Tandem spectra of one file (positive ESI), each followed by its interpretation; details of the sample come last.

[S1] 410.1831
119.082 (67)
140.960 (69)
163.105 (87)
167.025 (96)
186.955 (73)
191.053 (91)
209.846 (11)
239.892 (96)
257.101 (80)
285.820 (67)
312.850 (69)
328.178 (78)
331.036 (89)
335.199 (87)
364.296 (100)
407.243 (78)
Tentative composition C24H25N3NaO2+. This ion alone may not settle the call. Much of the strong signal is not assigned to this ion. Elutes at 332 s.

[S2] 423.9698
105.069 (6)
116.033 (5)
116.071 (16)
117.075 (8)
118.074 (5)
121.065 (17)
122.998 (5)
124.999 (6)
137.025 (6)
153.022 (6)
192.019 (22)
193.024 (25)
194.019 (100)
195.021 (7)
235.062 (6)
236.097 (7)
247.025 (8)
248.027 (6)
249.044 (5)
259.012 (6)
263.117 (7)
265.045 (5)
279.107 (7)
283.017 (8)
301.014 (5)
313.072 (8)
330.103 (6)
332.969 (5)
Small ions: 116.071 C5H10NO2+, 116.033 C4H6NO3+. Elutes at 316 s.

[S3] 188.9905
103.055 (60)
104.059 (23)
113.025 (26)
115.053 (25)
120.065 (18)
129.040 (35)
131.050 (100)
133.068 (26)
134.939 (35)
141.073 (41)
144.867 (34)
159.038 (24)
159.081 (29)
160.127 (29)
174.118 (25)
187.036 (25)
No confident match or formula. Elutes at 338 s.

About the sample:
Mass spectrometer: maXis
Run type: standard
Method: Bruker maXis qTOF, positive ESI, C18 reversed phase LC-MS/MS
Material: natural product library compound MLS001049027
Project: NIH Natural Products Library
